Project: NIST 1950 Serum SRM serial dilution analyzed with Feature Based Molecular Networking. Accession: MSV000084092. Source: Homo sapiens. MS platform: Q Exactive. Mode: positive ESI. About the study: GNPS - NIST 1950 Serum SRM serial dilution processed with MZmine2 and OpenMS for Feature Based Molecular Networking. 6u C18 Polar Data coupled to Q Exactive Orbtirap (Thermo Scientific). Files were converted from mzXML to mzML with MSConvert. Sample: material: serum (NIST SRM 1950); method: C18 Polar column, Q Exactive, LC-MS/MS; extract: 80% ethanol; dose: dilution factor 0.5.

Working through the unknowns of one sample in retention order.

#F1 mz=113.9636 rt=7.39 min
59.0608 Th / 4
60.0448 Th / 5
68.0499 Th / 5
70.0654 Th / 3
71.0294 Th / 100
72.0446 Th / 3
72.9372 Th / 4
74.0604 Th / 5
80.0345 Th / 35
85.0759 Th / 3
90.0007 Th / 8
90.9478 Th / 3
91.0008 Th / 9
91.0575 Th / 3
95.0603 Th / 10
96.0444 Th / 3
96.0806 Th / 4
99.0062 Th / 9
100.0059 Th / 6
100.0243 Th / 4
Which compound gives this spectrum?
Formula: undetermined. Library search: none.

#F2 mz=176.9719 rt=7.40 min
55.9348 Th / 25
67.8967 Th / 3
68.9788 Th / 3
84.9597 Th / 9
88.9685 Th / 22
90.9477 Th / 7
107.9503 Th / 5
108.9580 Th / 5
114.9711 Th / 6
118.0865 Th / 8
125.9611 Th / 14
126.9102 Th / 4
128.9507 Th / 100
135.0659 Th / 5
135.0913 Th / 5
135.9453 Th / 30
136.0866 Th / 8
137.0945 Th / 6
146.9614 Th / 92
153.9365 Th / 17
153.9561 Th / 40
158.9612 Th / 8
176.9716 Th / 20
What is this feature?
Likely inorganic or metal-containing ion.

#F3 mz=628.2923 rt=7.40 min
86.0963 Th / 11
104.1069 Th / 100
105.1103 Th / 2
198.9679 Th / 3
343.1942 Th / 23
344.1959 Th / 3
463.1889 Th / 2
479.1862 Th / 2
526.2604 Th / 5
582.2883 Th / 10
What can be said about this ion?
Losses from the precursor: CH2O2 to 582.2883. Formula: undetermined. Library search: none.

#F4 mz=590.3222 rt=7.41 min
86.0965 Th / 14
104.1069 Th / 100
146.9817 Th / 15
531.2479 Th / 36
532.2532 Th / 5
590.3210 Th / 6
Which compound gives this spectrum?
A weak lead: LPC 22:6, C30H50NO7P, [M+Na]+.
Fragment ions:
- m/z 590.3210 precursor
- m/z 531.2479 C27H41NaO7P+ (loss of C3H9N)
- m/z 146.9817 C2H5NaO4P+
- m/z 104.1069 C5H14NO+
- m/z 86.0965 C5H12N+

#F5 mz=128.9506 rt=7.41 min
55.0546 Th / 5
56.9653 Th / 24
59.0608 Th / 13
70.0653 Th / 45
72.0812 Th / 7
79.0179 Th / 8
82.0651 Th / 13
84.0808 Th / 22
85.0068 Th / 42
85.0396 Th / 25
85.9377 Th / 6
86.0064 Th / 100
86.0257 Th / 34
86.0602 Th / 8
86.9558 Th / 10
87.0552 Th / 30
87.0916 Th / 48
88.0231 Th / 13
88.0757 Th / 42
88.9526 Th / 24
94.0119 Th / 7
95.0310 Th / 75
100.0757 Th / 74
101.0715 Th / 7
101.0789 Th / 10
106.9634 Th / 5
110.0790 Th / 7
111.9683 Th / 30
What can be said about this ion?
Formula: undetermined. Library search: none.

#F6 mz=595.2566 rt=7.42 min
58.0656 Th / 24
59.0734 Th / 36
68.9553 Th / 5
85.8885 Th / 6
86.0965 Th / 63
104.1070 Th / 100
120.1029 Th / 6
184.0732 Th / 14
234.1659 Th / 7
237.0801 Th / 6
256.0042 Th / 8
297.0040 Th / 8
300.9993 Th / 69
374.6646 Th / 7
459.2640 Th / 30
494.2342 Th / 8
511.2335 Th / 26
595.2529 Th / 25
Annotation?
Formula: undetermined. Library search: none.

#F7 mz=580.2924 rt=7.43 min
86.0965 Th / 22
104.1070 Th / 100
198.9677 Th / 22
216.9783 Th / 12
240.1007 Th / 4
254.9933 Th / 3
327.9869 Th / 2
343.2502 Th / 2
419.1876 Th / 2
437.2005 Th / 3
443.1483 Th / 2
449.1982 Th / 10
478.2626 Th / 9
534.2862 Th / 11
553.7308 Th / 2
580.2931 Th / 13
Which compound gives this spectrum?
Losses from the precursor: CH2O2 to 534.2862. Formula: undetermined. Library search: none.

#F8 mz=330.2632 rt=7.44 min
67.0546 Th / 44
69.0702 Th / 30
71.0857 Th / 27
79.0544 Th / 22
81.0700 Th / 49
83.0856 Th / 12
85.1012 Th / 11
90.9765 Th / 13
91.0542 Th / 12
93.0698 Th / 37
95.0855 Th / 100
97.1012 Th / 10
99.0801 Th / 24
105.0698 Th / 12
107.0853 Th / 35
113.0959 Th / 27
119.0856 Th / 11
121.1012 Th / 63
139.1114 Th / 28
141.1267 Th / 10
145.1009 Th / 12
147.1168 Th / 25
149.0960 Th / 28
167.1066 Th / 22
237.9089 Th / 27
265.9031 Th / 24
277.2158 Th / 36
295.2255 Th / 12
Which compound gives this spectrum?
[M+NH4]+ of C18H32O4; a weak lead is CCCCCC1OC1CC1OC1CCCCCCCC(=O)O or something close to it.
Fragment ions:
- m/z 295.2255 C18H31O3+ (loss of H2O + NH3)
- m/z 277.2158 C18H29O2+ (loss of 2 H2O + NH3)
- m/z 167.1066 C10H15O2+
- m/z 149.0960 C10H13O+
- m/z 147.1168 C11H15+
- m/z 145.1009 C11H13+
- m/z 141.1267 C9H17O+
- m/z 139.1114 C9H15O+
- m/z 121.1012 C9H13+
- m/z 119.0856 C9H11+
- m/z 113.0959 C7H13O+
- m/z 107.0853 C8H11+
- m/z 105.0698 C8H9+
- m/z 99.0801 C6H11O+
- m/z 97.1012 C7H13+
- m/z 95.0855 C7H11+
- m/z 93.0698 C7H9+
- m/z 91.0542 C7H7+
- m/z 85.1012 C6H13+
- m/z 83.0856 C6H11+
- m/z 81.0700 C6H9+
- m/z 79.0544 C6H7+
- m/z 71.0857 C5H11+
- m/z 69.0702 C5H9+
- m/z 67.0546 C5H7+
Possible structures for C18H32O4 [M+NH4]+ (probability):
- CCCCCC1OC1CC1OC1CCCCCCCC(=O)O, p=0.41
- other, p=0.59

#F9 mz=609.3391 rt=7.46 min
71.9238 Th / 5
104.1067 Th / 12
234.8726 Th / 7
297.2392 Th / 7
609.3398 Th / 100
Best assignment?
Ion formula C34H50NaO8+; adduct and structure open. Another ion of the same compound would help confirm this.

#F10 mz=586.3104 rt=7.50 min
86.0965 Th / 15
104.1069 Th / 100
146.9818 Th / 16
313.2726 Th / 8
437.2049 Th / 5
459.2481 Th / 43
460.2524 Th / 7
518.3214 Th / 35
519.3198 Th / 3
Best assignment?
Formula: undetermined. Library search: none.

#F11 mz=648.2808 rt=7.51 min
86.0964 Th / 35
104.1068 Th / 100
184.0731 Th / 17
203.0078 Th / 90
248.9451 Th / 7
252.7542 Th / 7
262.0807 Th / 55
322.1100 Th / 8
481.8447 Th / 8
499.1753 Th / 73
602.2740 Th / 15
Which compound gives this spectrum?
Losses from the precursor: CH2O2 to 602.2740. Formula: undetermined. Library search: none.

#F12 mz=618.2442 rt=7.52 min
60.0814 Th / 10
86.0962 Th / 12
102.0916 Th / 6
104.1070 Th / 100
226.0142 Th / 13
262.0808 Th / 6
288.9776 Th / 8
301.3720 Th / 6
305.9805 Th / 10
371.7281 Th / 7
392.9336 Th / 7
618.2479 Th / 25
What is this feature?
Formula: undetermined. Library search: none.

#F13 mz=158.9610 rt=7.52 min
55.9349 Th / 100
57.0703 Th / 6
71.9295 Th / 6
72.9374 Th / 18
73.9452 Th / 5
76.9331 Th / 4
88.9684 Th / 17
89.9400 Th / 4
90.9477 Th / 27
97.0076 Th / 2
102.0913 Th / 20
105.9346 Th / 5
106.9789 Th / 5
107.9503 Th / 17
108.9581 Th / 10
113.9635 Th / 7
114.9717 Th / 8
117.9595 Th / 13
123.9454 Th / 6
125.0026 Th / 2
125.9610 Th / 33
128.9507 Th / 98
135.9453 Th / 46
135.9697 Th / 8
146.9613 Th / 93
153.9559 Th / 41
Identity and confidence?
Likely inorganic or metal-containing ion.

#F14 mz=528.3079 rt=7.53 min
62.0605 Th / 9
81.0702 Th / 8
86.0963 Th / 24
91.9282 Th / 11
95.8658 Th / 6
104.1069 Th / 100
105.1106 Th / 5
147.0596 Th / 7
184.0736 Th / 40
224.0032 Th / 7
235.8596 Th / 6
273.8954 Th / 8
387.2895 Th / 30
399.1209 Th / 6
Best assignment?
Best ion formula, uncertain: C27H47NO7P+.
Fragment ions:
- m/z 387.2895 C25H39O3+
- m/z 184.0736 C5H15NO4P+
- m/z 104.1069 C5H14NO+
- m/z 86.0963 C5H12N+
- m/z 81.0702 C6H9+
- m/z 62.0605 C2H8NO+

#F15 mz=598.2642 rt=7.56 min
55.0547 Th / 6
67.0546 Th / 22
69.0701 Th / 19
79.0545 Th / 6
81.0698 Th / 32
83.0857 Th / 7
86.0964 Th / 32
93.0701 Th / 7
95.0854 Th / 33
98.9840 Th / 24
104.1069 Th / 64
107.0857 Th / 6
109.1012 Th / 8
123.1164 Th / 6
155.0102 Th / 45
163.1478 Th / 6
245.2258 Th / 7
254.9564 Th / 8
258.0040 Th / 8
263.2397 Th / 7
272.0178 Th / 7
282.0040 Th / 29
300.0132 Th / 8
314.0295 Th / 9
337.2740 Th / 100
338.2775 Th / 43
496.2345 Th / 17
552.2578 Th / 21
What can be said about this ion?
Losses from the precursor: CH2O2 to 552.2578. Ranked ion formulas (unconfirmed): C27H45NNaO10S+ (score 0.37, explains 90%). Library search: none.

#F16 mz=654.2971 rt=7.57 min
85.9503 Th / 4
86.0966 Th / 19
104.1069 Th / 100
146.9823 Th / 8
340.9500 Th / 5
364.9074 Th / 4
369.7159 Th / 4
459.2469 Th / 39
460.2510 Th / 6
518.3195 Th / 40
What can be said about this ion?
Formula: undetermined. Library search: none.

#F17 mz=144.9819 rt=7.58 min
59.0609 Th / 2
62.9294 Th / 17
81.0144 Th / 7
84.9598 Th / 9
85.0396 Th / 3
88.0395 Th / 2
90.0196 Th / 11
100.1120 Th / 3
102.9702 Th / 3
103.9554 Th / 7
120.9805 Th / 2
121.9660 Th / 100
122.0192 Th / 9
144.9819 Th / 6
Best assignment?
Likely inorganic or metal-containing ion.

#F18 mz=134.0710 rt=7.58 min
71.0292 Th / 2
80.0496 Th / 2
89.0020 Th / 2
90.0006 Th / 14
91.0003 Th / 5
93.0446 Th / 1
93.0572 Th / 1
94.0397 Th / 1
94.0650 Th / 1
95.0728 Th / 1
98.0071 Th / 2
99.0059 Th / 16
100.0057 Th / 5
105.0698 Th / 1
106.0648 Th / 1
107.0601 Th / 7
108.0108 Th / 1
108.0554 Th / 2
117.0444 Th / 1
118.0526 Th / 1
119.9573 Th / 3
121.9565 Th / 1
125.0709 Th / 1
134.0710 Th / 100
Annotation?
Best ion formula, uncertain: C7H8N3+.

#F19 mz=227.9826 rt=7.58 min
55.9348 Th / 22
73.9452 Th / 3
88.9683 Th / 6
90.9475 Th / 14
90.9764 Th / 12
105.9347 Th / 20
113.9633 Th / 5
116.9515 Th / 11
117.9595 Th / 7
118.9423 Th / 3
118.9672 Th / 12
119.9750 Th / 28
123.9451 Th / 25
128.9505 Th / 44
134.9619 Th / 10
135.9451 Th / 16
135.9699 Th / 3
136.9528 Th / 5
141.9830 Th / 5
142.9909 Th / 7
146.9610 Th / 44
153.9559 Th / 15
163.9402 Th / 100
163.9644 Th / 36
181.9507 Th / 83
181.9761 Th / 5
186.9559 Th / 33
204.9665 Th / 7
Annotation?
Likely inorganic or metal-containing ion.
